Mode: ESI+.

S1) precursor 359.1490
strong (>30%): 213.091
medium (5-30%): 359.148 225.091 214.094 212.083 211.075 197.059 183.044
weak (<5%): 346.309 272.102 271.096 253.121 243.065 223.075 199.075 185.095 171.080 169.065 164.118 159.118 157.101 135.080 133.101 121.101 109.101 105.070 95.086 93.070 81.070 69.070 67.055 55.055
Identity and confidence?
Formula: undetermined. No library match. It comes off at 4.0 min.

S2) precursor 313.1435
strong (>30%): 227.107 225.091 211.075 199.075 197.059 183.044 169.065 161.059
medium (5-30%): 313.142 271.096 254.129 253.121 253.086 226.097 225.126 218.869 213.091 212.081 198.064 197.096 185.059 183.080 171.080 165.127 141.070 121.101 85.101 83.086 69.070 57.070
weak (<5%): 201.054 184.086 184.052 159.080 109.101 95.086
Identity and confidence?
Fragments with one fitting formula: 165.127 C11H17O+, 141.070 C11H9+, 85.101 C6H13+, 83.086 C6H11+, 69.070 C5H9+, 57.070 C4H9+. Formula: undetermined. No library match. It comes off at 4.0 min.

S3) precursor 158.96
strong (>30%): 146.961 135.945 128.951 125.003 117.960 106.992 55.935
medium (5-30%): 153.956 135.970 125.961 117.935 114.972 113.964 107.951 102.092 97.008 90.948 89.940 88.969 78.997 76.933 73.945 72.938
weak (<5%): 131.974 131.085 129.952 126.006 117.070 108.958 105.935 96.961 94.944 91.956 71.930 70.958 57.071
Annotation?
Likely inorganic or metal-containing ion. It comes off at 4.0 min.

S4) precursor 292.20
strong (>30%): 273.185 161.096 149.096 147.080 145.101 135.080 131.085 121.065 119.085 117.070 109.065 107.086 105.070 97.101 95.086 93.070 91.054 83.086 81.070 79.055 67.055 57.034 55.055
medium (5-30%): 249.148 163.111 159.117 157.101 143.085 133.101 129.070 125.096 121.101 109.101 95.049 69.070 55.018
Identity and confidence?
Ion formula C18H27O3+; adduct and structure open. What was isolated is the M+1 isotope of that ion. It comes off at 4.0 min.

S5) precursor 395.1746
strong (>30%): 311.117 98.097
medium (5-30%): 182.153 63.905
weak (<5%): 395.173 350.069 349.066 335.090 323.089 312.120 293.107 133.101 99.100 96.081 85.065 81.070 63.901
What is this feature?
Fragments with one fitting formula: 98.097 C6H12N+. Formula: undetermined. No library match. It comes off at 4.1 min.

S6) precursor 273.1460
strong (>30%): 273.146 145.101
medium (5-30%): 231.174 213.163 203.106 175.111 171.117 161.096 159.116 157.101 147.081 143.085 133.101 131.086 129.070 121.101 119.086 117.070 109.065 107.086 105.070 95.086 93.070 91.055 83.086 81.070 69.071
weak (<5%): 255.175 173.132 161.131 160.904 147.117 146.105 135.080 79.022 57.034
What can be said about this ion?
Fragments with one fitting formula: 173.132 C13H17+, 159.116 C12H15+, 147.117 C11H15+, 145.101 C11H13+, 131.086 C10H11+, 119.086 C9H11+, 117.070 C9H9+, 109.065 C7H9O+, 107.086 C8H11+, 105.070 C8H9+, 95.086 C7H11+, 93.070 C7H9+, 91.055 C7H7+, 83.086 C6H11+, 81.070 C6H9+, 69.071 C5H9+. Formula: undetermined. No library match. It comes off at 4.1 min.

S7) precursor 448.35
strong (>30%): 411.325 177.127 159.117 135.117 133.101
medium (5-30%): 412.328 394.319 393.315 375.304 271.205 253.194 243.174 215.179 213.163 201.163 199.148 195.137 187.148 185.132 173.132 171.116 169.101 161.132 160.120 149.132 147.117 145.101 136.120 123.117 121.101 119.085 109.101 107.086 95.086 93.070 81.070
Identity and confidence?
Ion formula C28H47O4+; adduct and structure open. What was isolated is the M+1 isotope of that ion. It comes off at 4.1 min.

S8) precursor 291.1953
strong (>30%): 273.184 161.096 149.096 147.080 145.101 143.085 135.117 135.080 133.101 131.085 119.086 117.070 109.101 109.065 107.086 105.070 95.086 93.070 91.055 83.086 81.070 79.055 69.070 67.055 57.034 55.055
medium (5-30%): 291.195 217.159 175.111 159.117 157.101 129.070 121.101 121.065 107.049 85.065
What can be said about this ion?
Fragments with one fitting formula: 159.117 C12H15+, 157.101 C12H13+, 145.101 C11H13+, 143.085 C11H11+, 135.117 C10H15+, 135.080 C9H11O+, 131.085 C10H11+, 129.070 C10H9+, 121.065 C8H9O+, 119.086 C9H11+, 117.070 C9H9+, 109.101 C8H13+, 109.065 C7H9O+, 107.086 C8H11+, 107.049 C7H7O+, 105.070 C8H9+, 95.086 C7H11+, 93.070 C7H9+, 91.055 C7H7+, 85.065 C5H9O+, 83.086 C6H11+, 81.070 C6H9+, 79.055 C6H7+, 69.070 C5H9+, 67.055 C5H7+, 55.055 C4H7+. Formula: undetermined. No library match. It comes off at 4.1 min.

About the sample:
Sample origin: Euphorbiaceae
Instrument: Q-Exactive Plus
Study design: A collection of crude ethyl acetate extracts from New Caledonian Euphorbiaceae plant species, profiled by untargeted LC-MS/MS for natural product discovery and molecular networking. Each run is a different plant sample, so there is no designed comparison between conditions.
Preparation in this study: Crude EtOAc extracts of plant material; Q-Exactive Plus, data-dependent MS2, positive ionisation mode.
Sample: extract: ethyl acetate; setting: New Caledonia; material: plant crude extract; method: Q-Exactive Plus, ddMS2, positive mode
Study: New Caledonian Euphorbiaceae part1
Repository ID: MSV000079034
